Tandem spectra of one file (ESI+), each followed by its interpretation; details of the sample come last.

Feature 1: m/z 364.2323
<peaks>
mz 81.0703 intens 60 <C6H9+>
mz 85.0653 intens 51 <C5H9O+>
mz 93.0702 intens 53 <C7H9+>
mz 95.0495 intens 53 <C6H7O+>
mz 99.0444 intens 60 <C5H7O2+>
mz 107.0857 intens 48 <C8H11+>
mz 121.1013 intens 72 <C9H13+>
mz 123.0806 intens 42 <C8H11O+>
mz 125.0961 intens 59 <C8H13O+>
mz 127.1116 intens 42 <C8H15O+>
mz 133.1014 intens 62 <C10H13+>
mz 152.0565 intens 100
mz 153.0909 intens 53 <C9H13O2+>
mz 165.0909 intens 47 <C10H13O2+>
mz 189.1115 intens 43 <C9H17O4+>
mz 291.1941 intens 52
mz 292.1987 intens 65
mz 293.1380 intens 54
</peaks>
Tentative composition C17H34NO7+. This ion alone may not settle the call. Estimated probability 0.78. Observed at 187 s.

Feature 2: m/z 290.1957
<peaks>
mz 81.0704 intens 18 <C6H9+>
mz 93.0703 intens 17 <C7H9+>
mz 95.0858 intens 41 <C7H11+>
mz 99.0444 intens 33 <C5H7O2+>
mz 107.0858 intens 19 <C8H11+>
mz 109.1014 intens 24 <C8H13+>
mz 119.0855 intens 25 <C9H11+>
mz 122.0270 intens 16
mz 123.0804 intens 14 <C8H11O+>
mz 127.0754 intens 13 <C7H11O2+>
mz 133.1010 intens 14 <C10H13+>
mz 137.0959 intens 74 <C9H13O+>
mz 155.1062 intens 13 <C9H15O2+>
mz 165.0908 intens 14
mz 183.1014 intens 12
mz 203.0729 intens 12
mz 239.1275 intens 19
mz 257.1378 intens 100
</peaks>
C14H28NO5+; most likely C14H24O5 as [M+NH4]+. No structure assigned. Estimated probability 0.75. Observed at 187 s.

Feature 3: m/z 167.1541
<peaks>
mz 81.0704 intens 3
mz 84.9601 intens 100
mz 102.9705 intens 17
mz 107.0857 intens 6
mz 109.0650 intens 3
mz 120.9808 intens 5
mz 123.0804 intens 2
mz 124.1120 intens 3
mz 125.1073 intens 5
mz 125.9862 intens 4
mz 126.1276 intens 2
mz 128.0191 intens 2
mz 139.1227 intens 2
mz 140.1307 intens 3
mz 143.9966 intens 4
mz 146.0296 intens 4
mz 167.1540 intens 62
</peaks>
Tentative composition C10H19N2+. This spectrum alone may not be enough to confirm it. Much of the strong signal is not assigned to this ion. Observed at 188 s.

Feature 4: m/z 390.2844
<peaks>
mz 57.0706 intens 10 <C4H9+>
mz 71.0861 intens 14 <C5H11+>
mz 85.0652 intens 5 <C5H9O+>
mz 86.0968 intens 4
mz 99.0444 intens 9 <C5H7O2+>
mz 109.0650 intens 3
mz 123.0805 intens 5 <C8H11O+>
mz 125.0961 intens 5 <C8H13O+>
mz 127.0754 intens 4
mz 149.0231 intens 100 <C8H5O3+>
mz 150.0265 intens 4
mz 153.0908 intens 3
mz 163.1117 intens 4
mz 167.0337 intens 12 <C8H7O4+>
mz 209.1532 intens 5 <C13H21O2+>
mz 273.1842 intens 5 <C18H25O2+>
mz 291.1948 intens 10 <C18H27O3+ (C2H13NO3 lost)>
mz 309.2056 intens 9 <C18H29O4+ (C2H11NO2 lost)>
</peaks>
Ion formula C20H40NO6+; adduct and structure open. A better scan would help confirm this. Estimated probability 0.91. Observed at 188 s.

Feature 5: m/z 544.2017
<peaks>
mz 81.0339 intens 2
mz 86.0969 intens 3
mz 153.0543 intens 6 <C8H9O3+>
mz 155.0700 intens 4
mz 181.0492 intens 100 <C9H9O4+>
mz 182.0527 intens 12
mz 185.0805 intens 23 <C9H13O4+>
mz 186.0837 intens 2
mz 199.0600 intens 8 <C9H11O5+>
mz 325.0909 intens 6
mz 343.1023 intens 4
</peaks>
Tentatively COc1cc(C(=O)OCC2OC(Oc3cc(OC)c(OC)c(OC)c3)C(O)C(O)C2O)cc(OC)c1O or a related isomer (C24H30O13, [M+NH4]+). Likely class: Tannins. Estimated probability 0.53. Observed at 188 s.
Structure candidates for C24H30O13 [M+NH4]+, most likely first: COc1cc(C(=O)OCC2OC(Oc3cc(OC)c(OC)c(OC)c3)C(O)C(O)C2O)cc(OC)c1O 0.38; not listed 0.62

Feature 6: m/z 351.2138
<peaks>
mz 59.0498 intens 1 <C3H7O+>
mz 93.0701 intens 1 <C7H9+>
mz 95.0858 intens 1 <C7H11+>
mz 99.0442 intens 2 <C5H7O2+>
mz 99.0807 intens 1 <C6H11O+>
mz 107.0857 intens 1 <C8H11+>
mz 123.0804 intens 1 <C8H11O+>
mz 125.0961 intens 2 <C8H13O+>
mz 155.1065 intens 1 <C9H15O2+>
mz 164.9297 intens 6
mz 167.0677 intens 1 <C7H12NaO3+>
mz 179.1061 intens 1 <C11H15O2+>
mz 191.1069 intens 1 <C12H15O2+>
mz 207.1355 intens 1 <C11H20NaO2+>
mz 251.1246 intens 2 <C12H20NaO4+>
mz 333.2030 intens 8 <C18H30NaO4+ (H2O lost)>
mz 334.2061 intens 1
mz 351.2133 intens 100 <C18H32NaO5+ precursor>
</peaks>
C18H32NaO5+; most likely C18H32O5 as [M+Na]+. No structure assigned. This ion alone may not settle the call. Estimated probability 0.82. Observed at 189 s.

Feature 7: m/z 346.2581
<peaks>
mz 99.0443 intens 100 <C5H7O2+>
mz 107.0857 intens 54 <C8H11+>
mz 119.0855 intens 41 <C9H11+>
mz 125.0961 intens 54 <C8H13O+>
mz 127.0752 intens 67 <C7H11O2+>
mz 133.1011 intens 36 <C10H13+>
mz 135.1169 intens 34 <C10H15+>
mz 143.1064 intens 71 <C8H15O2+>
mz 147.1167 intens 39 <C11H15+>
mz 149.0957 intens 37 <C10H13O+>
mz 153.0907 intens 92 <C9H13O2+>
mz 175.1480 intens 66 <C13H19+>
mz 193.1584 intens 71
mz 211.1325 intens 45
mz 257.1894 intens 56 <C18H25O+ (H11NO4 lost)>
mz 275.1998 intens 77 <C18H27O2+ (H9NO3 lost)>
mz 293.2106 intens 73 <C18H29O3+ (2 H2O + NH3 lost)>
mz 311.2210 intens 42 <C18H31O4+ (H2O + NH3 lost)>
</peaks>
C18H36NO5+; most likely C18H32O5 as [M+NH4]+. No structure assigned. Estimated probability 0.87. Observed at 191 s.

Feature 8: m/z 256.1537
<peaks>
mz 74.0970 intens 100
mz 93.0702 intens 4 <C7H9+>
mz 95.0859 intens 44 <C7H11+>
mz 101.0600 intens 20 <C5H9O2+>
mz 105.0337 intens 8 <C7H5O+>
mz 119.0856 intens 6 <C9H11+>
mz 121.1013 intens 26 <C9H13+>
mz 129.0546 intens 18 <C6H9O3+>
mz 139.1116 intens 12 <C9H15O+>
mz 149.0595 intens 38
mz 150.0631 intens 5
mz 163.1114 intens 14 <C11H15O+ (C2H7NO3 lost)>
mz 165.0908 intens 6 <C10H13O2+ (C3H9NO2 lost)>
mz 181.1220 intens 30 <C11H17O2+ (C2H5NO2 lost)>
mz 183.1014 intens 11 <C10H15O3+ (C3H7NO lost)>
mz 205.1217 intens 8
mz 223.1326 intens 13
mz 241.1430 intens 24
</peaks>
Tentative composition C13H22NO4+. Likely class: Benzene and substituted derivatives. Estimated probability 0.84. Observed at 192 s.

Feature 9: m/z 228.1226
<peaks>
mz 105.0337 intens 28 <C7H5O+ benzoyl>
mz 106.0370 intens 2
mz 149.0594 intens 100 <C9H9O2+ (*CCOC(=O)c1ccccc1)>
mz 150.0627 intens 12
</peaks>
[M+NH4]+ of C11H14O4, probably 2-(2-Hydroxyethoxy)ethyl benzoate, O=C(OCCOCCO)c1ccccc1. Likely class: Benzene and substituted derivatives. Estimated probability 0.82. Observed at 192 s.
Structure candidates for C11H14O4 [M+NH4]+, most likely first: 2-(2-Hydroxyethoxy)ethyl benzoate, O=C(OCCOCCO)c1ccccc1 0.82; not listed 0.18

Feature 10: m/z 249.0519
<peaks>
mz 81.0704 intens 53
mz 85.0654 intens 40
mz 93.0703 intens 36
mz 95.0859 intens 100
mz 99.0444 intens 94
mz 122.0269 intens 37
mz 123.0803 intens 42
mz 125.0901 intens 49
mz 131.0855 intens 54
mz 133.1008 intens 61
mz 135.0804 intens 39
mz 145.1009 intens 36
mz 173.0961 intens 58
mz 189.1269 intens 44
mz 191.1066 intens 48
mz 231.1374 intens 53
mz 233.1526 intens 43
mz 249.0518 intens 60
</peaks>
Tentative composition C14H10NaO3+. A better scan would help confirm this. Much of the strong signal is not assigned to this ion. Observed at 193 s.

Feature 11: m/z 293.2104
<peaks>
mz 69.0704 intens 14 <C5H9+>
mz 81.0703 intens 26 <C6H9+>
mz 93.0702 intens 22 <C7H9+>
mz 95.0858 intens 21 <C7H11+>
mz 99.0443 intens 35 <C5H7O2+>
mz 107.0857 intens 23 <C8H11+>
mz 109.1013 intens 21 <C8H13+>
mz 119.0856 intens 12 <C9H11+>
mz 121.1011 intens 42 <C9H13+>
mz 123.0804 intens 33 <C8H11O+>
mz 139.1115 intens 60 <C9H15O+>
mz 147.1166 intens 12 <C11H15+>
mz 149.0958 intens 17 <C10H13O+>
mz 153.0907 intens 14 <C9H13O2+>
mz 185.1169 intens 18 <C10H17O3+>
mz 203.1274 intens 65
mz 241.1429 intens 100
mz 259.1534 intens 89
</peaks>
Ion formula C18H29O3+; adduct and structure open. Estimated probability 1.00. Observed at 193 s.

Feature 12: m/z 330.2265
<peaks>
mz 93.0703 intens 22 <C7H9+>
mz 95.0858 intens 24 <C7H11+>
mz 107.0856 intens 20 <C8H11+>
mz 109.1013 intens 21 <C8H13+>
mz 121.1012 intens 17 <C9H13+>
mz 125.0596 intens 51 <C7H9O2+>
mz 127.1117 intens 21 <C8H15O+>
mz 149.1323 intens 34 <C11H17+>
mz 153.0906 intens 21 <C9H13O2+>
mz 167.1064 intens 24 <C10H15O2+>
mz 167.1427 intens 70 <C11H19O+>
mz 191.1061 intens 16
mz 195.1013 intens 36
mz 209.1166 intens 21
mz 213.1116 intens 54 <C11H17O4+>
mz 277.1793 intens 100 <C17H25O3+ (2 H2O + NH3 lost)>
mz 278.1827 intens 17
mz 295.1895 intens 20
</peaks>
C17H32NO5+; most likely C17H28O5 as [M+NH4]+. No structure assigned. Estimated probability 0.87. Observed at 193 s.

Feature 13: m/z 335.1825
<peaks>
mz 67.0547 intens 2 <C5H7+>
mz 74.0969 intens 2
mz 85.0288 intens 2 <C4H5O2+>
mz 91.8877 intens 5
mz 99.0441 intens 2 <C5H7O2+>
mz 107.0858 intens 2 <C8H11+>
mz 109.0650 intens 2 <C7H9O+>
mz 109.1012 intens 2 <C8H13+>
mz 121.0646 intens 2 <C8H9O+>
mz 133.1011 intens 2 <C10H13+>
mz 139.0752 intens 2 <C8H11O2+>
mz 151.1115 intens 2 <C10H15O+>
mz 161.0961 intens 2 <C11H13O+>
mz 164.9297 intens 5
mz 173.1170 intens 2 <C9H17O3+>
mz 199.0962 intens 2 <C10H15O4+>
mz 299.1487 intens 3
mz 335.1822 intens 100 <C17H28NaO5+ precursor>
</peaks>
C17H28NaO5+; most likely C17H28O5 as [M+Na]+. No structure assigned. This ion alone may not settle the call. Estimated probability 0.84. Observed at 194 s.

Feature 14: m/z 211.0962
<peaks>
mz 105.0337 intens 59 <C7H5O+ benzoyl>
mz 106.0371 intens 5
mz 149.0595 intens 100 <C9H9O2+ (*CCOC(=O)c1ccccc1)>
mz 150.0628 intens 11
</peaks>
[M+H]+ of C11H14O4, probably 2-(2-Hydroxyethoxy)ethyl benzoate, O=C(OCCOCCO)c1ccccc1. Likely class: Benzene and substituted derivatives. Estimated probability 0.76. Observed at 194 s.
Structure candidates for C11H14O4 [M+H]+, most likely first: 2-(2-Hydroxyethoxy)ethyl benzoate, O=C(OCCOCCO)c1ccccc1 0.76; not listed 0.24

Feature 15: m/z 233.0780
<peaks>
mz 55.0550 intens 3 <C4H7+>
mz 76.0047 intens 3
mz 79.0547 intens 3 <C6H7+>
mz 81.0703 intens 4 <C6H9+>
mz 85.0290 intens 3 <C4H5O2+>
mz 91.8879 intens 3
mz 97.0651 intens 13 <C6H9O+>
mz 97.9693 intens 3
mz 99.0445 intens 4 <C5H7O2+>
mz 123.0804 intens 13 <C8H11O+>
mz 133.0852 intens 3
mz 133.1012 intens 3
mz 147.1166 intens 4
mz 170.1171 intens 3
mz 193.9298 intens 8
mz 233.0780 intens 100 <C11H14NaO4+ precursor>
</peaks>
C11H14NaO4+; most likely C11H14O4 as [M+Na]+. No structure assigned. A better scan would help confirm this. Estimated probability 0.90. Observed at 195 s.

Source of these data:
Source: Homo sapiens
Acquired on: Q Exactive
Study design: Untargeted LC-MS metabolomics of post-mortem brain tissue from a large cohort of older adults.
Material: brain tissue
Data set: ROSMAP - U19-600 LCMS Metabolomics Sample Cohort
